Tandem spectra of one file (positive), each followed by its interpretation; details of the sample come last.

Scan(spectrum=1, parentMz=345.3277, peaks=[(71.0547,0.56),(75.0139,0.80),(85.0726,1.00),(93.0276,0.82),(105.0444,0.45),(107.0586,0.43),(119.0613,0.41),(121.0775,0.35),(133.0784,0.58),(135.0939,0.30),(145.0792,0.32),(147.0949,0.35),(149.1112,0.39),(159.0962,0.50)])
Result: By mass alone: 105.0444 C6H5N2+. tR 7.5 min.

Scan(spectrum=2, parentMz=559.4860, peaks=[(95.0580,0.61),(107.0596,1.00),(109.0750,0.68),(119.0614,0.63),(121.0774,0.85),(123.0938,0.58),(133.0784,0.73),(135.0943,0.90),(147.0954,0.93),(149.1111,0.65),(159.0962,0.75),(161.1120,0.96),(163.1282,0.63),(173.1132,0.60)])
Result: No annotation. tR 7.6 min.

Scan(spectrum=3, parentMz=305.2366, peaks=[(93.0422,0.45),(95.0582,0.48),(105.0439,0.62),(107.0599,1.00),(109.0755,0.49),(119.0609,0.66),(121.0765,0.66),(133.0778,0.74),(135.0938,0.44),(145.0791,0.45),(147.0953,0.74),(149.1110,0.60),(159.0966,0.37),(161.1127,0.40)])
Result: No confident match or formula. tR 7.7 min.

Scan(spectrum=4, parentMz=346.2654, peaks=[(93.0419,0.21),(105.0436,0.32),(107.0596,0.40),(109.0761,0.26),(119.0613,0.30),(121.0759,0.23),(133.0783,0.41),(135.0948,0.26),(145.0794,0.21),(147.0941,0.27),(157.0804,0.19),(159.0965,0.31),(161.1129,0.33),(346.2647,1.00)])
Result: By mass alone: 109.0761 C6H9N2+. tR 7.8 min.

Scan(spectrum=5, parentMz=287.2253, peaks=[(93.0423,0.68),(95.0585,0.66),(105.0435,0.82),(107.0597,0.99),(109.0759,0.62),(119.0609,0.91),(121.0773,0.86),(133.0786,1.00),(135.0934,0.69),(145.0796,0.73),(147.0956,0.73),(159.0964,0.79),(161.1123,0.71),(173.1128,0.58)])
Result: By mass alone: 119.0609 C7H7N2+. tR 7.9 min.

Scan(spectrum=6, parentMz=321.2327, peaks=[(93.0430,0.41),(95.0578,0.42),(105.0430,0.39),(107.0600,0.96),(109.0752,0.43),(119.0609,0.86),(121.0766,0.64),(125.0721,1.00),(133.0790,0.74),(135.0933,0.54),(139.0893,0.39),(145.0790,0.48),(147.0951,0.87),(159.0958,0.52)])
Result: By mass alone: 119.0609 C7H7N2+, 107.0600 C6H7N2+. tR 8.0 min.

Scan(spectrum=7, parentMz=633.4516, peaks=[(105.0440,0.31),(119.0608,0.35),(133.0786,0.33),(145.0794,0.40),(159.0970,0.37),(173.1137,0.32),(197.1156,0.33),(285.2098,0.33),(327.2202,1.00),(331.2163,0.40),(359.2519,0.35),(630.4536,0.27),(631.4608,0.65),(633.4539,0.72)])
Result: By mass alone: 119.0608 C7H7N2+. tR 8.1 min.

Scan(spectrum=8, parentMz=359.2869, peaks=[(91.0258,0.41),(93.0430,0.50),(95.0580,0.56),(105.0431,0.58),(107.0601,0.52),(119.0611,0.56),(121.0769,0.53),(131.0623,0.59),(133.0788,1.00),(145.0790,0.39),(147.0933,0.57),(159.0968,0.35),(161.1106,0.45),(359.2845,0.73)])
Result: By mass alone: 107.0601 C6H7N2+. tR 8.1 min.

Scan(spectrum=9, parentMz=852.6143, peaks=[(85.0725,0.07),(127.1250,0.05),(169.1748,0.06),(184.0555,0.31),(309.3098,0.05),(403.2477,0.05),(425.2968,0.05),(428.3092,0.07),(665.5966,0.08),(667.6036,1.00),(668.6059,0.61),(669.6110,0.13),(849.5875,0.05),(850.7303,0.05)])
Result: Best ion formula, uncertain: C48H87NO9P+. tR 8.1 min.

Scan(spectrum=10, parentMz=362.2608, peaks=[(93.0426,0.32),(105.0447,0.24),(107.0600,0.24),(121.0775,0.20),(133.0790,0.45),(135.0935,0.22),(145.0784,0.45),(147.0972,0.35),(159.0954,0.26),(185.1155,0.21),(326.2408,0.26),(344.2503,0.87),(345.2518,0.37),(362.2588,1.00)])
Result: Losses from the precursor: H2O to 344.2503. By mass alone: 107.0600 C6H7N2+, 105.0447 C6H5N2+. tR 8.1 min.

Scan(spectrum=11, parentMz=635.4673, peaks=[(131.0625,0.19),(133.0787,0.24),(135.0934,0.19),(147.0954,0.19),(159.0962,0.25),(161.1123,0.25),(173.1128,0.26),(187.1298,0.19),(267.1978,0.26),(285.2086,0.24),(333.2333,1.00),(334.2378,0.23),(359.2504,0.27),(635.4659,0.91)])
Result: No annotation. tR 8.2 min.

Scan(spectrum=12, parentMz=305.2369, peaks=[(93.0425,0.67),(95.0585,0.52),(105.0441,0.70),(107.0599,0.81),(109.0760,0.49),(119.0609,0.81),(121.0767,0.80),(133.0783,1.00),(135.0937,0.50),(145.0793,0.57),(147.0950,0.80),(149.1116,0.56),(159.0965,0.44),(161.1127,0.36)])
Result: Not annotated. tR 8.3 min.

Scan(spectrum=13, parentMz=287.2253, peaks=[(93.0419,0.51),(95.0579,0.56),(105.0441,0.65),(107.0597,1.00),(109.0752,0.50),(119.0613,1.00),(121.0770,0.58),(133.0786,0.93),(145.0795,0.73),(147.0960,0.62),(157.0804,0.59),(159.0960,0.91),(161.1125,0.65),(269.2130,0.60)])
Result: Losses from the precursor: H2O to 269.2130. tR 8.4 min.

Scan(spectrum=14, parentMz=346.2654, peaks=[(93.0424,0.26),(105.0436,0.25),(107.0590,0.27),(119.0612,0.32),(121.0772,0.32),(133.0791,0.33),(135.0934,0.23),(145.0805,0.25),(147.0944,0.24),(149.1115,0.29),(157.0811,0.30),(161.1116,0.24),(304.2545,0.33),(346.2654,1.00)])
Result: Losses from the precursor: C2H2O to 304.2545. tR 8.5 min.

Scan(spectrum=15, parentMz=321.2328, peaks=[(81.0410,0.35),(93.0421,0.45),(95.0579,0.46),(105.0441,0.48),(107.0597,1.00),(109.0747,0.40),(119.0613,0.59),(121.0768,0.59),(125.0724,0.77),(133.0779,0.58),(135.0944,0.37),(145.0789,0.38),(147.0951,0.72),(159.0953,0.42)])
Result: By mass alone: 105.0441 C6H5N2+. tR 8.6 min.

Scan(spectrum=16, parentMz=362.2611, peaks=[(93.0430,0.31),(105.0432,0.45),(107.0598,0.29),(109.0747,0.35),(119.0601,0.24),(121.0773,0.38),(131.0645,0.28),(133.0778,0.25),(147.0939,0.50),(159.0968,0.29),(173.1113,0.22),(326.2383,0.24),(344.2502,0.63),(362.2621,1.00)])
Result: Losses from the precursor: H2O to 344.2502, 2 H2O to 326.2383. By mass alone: 119.0601 C7H7N2+, 107.0598 C6H7N2+. tR 8.7 min.

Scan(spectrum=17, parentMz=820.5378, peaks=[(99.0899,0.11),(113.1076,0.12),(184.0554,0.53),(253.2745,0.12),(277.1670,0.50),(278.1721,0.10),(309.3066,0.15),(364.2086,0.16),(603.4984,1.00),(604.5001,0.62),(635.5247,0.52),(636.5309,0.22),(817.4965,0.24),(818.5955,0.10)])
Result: By mass alone: 113.1076 C6H13N2+. tR 8.7 min.

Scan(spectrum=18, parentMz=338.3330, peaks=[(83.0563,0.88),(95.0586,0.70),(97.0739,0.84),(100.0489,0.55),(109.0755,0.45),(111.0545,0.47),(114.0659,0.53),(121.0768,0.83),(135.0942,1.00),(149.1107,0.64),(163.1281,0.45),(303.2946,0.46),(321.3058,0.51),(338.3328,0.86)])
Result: Losses from the precursor: NH3 to 321.3058, H2O + NH3 to 303.2946. By mass alone: 114.0659 C4H8N3O+, 109.0755 C6H9N2+. tR 8.7 min.

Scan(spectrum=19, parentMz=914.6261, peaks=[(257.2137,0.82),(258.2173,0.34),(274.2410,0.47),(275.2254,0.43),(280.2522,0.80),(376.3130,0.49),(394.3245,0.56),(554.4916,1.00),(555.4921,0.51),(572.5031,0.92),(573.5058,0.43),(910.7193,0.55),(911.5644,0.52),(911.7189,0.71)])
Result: Not annotated. tR 8.8 min.

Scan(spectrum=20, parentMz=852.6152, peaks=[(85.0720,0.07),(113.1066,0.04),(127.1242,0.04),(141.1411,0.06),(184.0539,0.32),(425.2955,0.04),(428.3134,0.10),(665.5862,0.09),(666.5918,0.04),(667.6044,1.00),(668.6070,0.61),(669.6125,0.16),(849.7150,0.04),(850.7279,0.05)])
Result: Best ion formula, uncertain: C48H87NO9P+. tR 8.8 min.

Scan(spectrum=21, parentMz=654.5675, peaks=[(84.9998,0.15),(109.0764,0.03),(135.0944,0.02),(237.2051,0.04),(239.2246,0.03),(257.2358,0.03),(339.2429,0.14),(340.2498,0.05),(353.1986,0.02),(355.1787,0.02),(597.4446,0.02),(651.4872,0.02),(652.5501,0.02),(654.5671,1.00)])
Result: By mass alone: 109.0764 C6H9N2+. tR 8.9 min.

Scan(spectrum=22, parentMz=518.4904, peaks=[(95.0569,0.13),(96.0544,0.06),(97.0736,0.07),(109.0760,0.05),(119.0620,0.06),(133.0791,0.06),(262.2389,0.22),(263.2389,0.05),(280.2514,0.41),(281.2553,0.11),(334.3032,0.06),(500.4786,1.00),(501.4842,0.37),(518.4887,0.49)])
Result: Losses from the precursor: H2O to 500.4786. By mass alone: 109.0760 C6H9N2+. tR 9.0 min.

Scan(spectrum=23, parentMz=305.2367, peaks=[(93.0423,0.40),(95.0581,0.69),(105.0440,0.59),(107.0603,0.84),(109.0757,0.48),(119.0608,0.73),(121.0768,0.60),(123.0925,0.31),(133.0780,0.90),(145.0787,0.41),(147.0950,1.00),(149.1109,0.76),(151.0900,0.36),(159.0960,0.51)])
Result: Not annotated. tR 9.0 min.

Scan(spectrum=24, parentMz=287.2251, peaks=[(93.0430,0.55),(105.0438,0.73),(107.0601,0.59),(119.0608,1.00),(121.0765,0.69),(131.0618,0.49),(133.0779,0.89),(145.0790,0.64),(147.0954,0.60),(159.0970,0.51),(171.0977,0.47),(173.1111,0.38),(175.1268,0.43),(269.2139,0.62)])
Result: Losses from the precursor: H2O to 269.2139. By mass alone: 119.0608 C7H7N2+. tR 9.1 min.

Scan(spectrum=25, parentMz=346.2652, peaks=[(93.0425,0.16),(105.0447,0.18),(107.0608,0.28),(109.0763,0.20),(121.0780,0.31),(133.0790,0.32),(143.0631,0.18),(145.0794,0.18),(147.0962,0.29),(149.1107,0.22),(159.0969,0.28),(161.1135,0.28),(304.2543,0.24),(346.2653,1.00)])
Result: Losses from the precursor: C2H2O to 304.2543. By mass alone: 109.0763 C6H9N2+, 107.0608 C6H7N2+, 105.0447 C6H5N2+. tR 9.1 min.

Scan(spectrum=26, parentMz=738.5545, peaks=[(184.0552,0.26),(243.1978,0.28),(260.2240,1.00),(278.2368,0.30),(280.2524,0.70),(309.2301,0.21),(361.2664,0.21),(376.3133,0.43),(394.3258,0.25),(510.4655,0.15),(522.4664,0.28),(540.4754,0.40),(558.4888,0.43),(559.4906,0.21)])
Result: Losses from the precursor: C6H12O6 to 558.4888. tR 9.2 min.

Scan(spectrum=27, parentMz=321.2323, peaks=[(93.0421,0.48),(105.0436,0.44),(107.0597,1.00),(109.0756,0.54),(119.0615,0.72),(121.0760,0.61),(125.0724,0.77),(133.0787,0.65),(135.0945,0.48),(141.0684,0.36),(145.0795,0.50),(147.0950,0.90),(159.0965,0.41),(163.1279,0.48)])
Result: By mass alone: 109.0756 C6H9N2+. tR 9.2 min.

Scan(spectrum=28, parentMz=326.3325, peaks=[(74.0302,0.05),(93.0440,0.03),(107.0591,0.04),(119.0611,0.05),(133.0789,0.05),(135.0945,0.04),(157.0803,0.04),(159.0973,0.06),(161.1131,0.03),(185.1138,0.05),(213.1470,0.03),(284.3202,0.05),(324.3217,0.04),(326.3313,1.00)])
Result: Losses from the precursor: C2H2O to 284.3202. tR 9.2 min.

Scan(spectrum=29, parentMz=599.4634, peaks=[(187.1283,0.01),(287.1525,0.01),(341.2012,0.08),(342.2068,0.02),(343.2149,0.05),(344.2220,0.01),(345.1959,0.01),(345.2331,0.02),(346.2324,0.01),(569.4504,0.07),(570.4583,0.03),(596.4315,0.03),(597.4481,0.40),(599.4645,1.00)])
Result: Losses from the precursor: CH2O to 569.4504. Tentative formulas, best first: C33H63N2O7+ (37% of fragment height). tR 9.5 min.

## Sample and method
Sample origin: Sarcophyton glaucum
Mass spectrometer: maXis
Preparation in this study: Dried coral extracted with dichloromethane-methanol (1:1); reverse-phase C18 LC, ESI positive mode on a Bruker maXis QTOF.
Extract: dichloromethane-methanol (1:1)
Method: C18 reverse phase, ESI positive, maXis
Setting: marine, 5-30 m depth
Material: soft coral, dried
Data set: Indonesian Marine Soft Coral in Sabang Island 2020
Tags: Diterpenoid, Cembrane, Sabang Island
